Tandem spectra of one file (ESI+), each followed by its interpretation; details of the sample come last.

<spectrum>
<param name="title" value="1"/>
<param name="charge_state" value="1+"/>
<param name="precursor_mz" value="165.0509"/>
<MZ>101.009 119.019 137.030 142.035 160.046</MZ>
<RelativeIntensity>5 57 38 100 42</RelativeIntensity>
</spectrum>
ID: Reads as magnesium adduct ion (MgC6H9N2O2+). It comes off at 38 s.

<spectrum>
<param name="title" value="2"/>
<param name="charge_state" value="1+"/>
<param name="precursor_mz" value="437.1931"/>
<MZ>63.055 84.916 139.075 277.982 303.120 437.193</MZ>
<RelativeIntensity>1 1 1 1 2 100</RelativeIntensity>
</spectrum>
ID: Ion formula C24H30NaO6+; adduct and structure open. A better scan would help confirm this. It comes off at 37 s.

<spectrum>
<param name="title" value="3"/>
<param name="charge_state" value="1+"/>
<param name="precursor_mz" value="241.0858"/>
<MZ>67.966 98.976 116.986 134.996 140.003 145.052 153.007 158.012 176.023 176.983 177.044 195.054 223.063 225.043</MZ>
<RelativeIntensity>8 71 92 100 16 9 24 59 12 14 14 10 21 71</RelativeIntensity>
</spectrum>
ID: Reads as calcium adduct ion (CaC9H17N2O3+). The spectrum may be mixed. It comes off at 46 s.

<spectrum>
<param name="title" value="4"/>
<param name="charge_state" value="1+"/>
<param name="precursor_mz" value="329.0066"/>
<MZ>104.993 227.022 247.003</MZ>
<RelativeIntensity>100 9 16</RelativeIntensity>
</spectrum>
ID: Formula candidates: C9H12N2NaO6P2+ 0.10. It comes off at 43 s.

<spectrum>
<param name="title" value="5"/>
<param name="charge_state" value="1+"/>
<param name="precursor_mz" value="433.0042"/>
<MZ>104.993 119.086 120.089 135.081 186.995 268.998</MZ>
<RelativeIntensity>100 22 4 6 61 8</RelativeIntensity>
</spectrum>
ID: Reads as salt cluster ion (C10H15O10Na6+). It comes off at 41 s.

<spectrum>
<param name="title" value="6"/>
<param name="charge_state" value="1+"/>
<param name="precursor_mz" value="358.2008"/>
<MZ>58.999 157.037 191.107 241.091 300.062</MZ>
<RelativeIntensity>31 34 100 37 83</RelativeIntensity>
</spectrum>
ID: Tentative composition C21H28NO4+. It comes off at 52 s.

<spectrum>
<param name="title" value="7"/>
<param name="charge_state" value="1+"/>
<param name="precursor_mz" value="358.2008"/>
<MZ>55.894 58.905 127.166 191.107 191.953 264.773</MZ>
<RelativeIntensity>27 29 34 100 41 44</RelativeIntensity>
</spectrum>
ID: Tentative composition C21H28NO4+. Much of the strong signal is not assigned to this ion. It comes off at 43 s.

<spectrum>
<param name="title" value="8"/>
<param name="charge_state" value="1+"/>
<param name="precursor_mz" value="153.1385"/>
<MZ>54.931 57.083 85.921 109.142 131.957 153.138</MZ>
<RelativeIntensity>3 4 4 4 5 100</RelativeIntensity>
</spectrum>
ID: Ion formula C9H17N2+; adduct and structure open. A better scan would help confirm this. It comes off at 47 s.

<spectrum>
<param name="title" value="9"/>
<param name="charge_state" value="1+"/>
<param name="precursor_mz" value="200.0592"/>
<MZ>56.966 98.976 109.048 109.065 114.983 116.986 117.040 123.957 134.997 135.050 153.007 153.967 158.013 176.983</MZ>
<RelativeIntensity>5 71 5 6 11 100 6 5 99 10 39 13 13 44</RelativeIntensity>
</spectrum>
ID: Reads as calcium adduct ion (CaC8H13N2Na+). It comes off at 51 s.

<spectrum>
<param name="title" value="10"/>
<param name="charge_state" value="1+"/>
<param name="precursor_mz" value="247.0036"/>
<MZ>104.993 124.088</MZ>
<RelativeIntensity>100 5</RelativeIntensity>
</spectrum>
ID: Formula candidates: C5H12O7PS+ 0.10. It comes off at 50 s.

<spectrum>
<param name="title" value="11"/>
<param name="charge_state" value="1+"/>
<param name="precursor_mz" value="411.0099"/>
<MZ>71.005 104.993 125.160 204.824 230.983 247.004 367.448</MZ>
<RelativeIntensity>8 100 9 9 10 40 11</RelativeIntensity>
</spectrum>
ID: Formula candidates: C10H13N4O10P2+ 0.58. The first would be C10H12N4O10P2 as [M+H]+. It comes off at 40 s.

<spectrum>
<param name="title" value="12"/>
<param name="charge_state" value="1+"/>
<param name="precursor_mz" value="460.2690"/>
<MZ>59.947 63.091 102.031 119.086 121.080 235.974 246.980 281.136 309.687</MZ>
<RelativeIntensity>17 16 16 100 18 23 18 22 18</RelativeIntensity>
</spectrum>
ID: Tentative composition C26H38NO6+. A better scan would help confirm this. It comes off at 39 s.

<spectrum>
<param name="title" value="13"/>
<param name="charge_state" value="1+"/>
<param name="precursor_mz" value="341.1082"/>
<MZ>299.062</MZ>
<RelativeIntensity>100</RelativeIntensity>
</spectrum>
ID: Likely siloxane background ion. A better scan would help confirm this. It comes off at 51 s.

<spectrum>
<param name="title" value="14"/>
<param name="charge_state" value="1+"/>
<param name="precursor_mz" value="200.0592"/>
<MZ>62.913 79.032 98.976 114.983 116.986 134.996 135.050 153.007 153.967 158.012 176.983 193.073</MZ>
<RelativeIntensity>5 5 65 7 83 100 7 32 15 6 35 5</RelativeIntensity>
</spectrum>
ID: Reads as calcium adduct ion (CaC8H13N2Na+). It comes off at 41 s.

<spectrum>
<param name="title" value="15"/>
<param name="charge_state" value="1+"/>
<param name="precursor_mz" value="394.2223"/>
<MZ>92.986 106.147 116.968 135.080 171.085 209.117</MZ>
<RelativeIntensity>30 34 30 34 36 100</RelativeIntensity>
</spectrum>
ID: Tentative composition C21H32NO6+. It comes off at 47 s.

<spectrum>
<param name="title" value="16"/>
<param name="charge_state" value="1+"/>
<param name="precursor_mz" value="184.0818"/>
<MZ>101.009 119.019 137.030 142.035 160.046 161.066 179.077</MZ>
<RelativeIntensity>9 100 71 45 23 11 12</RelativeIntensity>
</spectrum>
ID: Reads as magnesium adduct ion (MgC7H14NO3+). It comes off at 45 s.

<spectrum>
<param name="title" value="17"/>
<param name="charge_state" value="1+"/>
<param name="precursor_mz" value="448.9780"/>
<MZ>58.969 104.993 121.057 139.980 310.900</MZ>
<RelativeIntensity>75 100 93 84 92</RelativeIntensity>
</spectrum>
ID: Likely inorganic or metal-containing ion. A better scan would help confirm this. It comes off at 42 s.

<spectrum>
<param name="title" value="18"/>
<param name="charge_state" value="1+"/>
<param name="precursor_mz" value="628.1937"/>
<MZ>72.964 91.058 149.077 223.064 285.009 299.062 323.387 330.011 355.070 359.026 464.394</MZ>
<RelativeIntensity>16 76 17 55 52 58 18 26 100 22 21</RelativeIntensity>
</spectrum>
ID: Likely siloxane background ion. It comes off at 51 s.

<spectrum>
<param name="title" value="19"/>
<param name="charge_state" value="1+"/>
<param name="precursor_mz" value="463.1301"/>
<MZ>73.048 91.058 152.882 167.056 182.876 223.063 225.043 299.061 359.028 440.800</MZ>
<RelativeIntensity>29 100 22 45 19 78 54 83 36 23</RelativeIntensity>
<label>"" "C4H11S+" "" "" "" "" "" "C16H13NO3S+•" "" ""</label>
</spectrum>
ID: Tentative composition C23H22F3N2O3S+. Likely class: Organooxygen compounds. It comes off at 41 s.

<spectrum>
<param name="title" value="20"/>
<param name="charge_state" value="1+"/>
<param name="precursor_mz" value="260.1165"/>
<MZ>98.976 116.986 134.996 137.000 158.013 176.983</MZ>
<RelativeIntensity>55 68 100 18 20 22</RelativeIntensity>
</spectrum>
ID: Reads as calcium adduct ion (CaC10H22NO4+). It comes off at 50 s.

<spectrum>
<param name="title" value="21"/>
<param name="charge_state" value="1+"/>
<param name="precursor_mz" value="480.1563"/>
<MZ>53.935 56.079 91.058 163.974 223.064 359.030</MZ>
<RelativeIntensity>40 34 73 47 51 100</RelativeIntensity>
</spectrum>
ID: Likely siloxane background ion. A better scan would help confirm this. It comes off at 48 s.

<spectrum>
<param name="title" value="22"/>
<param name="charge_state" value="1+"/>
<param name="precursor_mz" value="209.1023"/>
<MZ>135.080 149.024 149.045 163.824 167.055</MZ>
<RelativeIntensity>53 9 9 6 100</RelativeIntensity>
<label>"" "" "C5H9O5+" "" "C5H11O6+"</label>
</spectrum>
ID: Tentative composition C8H17O6+. The spectrum may be mixed. It comes off at 40 s.
Candidates for C8H16O6 [M+H]+, with the chance of each: propan-2-yl (2S,3R,4R)-2,3,4,5-tetrahydroxypentanoate, CC(C)OC(=O)C(O)C(O)C(O)CO: 19% | none of these: 81%

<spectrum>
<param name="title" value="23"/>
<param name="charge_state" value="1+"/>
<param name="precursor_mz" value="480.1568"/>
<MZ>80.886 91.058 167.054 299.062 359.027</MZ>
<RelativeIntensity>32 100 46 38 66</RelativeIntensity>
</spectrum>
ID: Likely siloxane background ion. It comes off at 38 s.

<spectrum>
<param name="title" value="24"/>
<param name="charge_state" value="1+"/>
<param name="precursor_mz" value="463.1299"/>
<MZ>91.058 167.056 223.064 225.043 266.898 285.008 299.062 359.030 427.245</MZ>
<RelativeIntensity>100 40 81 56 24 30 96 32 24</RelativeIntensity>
<label>"C4H11S+" "" "" "" "" "C12H6F3NO2S+•" "C16H13NO3S+•" "C17H9F2N2O3S+" ""</label>
</spectrum>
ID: Tentative composition C23H22F3N2O3S+. Likely class: Organooxygen compounds. It comes off at 50 s.

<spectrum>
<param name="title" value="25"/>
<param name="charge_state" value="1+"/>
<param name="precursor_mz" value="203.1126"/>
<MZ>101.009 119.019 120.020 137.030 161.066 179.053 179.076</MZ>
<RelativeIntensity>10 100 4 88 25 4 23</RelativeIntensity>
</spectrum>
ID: Reads as magnesium adduct ion (MgC8H19O4+). It comes off at 44 s.

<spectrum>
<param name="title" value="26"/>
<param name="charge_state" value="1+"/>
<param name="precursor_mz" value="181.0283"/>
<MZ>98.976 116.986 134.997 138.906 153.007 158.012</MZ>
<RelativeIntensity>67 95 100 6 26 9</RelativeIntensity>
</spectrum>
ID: Reads as calcium adduct ion (CaC6H9N2O2+). It comes off at 36 s.

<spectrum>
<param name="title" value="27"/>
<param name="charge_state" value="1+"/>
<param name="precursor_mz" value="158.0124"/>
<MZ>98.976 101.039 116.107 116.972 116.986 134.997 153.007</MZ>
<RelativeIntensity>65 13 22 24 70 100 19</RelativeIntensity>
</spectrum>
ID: Likely inorganic or metal-containing ion. The spectrum may be mixed. It comes off at 43 s.

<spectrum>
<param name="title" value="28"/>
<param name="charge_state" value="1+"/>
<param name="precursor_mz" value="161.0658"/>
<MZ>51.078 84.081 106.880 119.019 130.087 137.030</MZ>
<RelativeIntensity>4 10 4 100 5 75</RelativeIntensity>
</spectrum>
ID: Reads as magnesium adduct ion (MgC5H13O4+). It comes off at 36 s.

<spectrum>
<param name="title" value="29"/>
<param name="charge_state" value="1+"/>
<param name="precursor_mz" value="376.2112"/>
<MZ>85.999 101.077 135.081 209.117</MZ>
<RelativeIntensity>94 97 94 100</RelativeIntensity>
<label>"" "" "C9H11O+" "C12H17O3+"</label>
</spectrum>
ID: [M+NH4]+ of C21H26O5, probably Bisphenol A (2,3-dihydroxypropyl) glycidyl ether, CC(C)(c1ccc(OCC(O)CO)cc1)c1ccc(OCC2CO2)cc1. Likely class: Benzene and substituted derivatives. It comes off at 50 s.
Candidates for C21H26O5 [M+NH4]+, with the chance of each: Bisphenol A (2,3-dihydroxypropyl) glycidyl ether, CC(C)(c1ccc(OCC(O)CO)cc1)c1ccc(OCC2CO2)cc1: 81% | none of these: 19%

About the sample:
Species: Homo sapiens
MS platform: Thermo Scientific Q Exactive Orbitrap
Clinical group: secondary progressive multiple sclerosis
Method: lipidomics positive mode
Treatment: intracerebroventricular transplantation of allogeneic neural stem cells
Material: cerebrospinal fluid
Time: 12 months after transplantation
Sample: time group: FU12
Dataset: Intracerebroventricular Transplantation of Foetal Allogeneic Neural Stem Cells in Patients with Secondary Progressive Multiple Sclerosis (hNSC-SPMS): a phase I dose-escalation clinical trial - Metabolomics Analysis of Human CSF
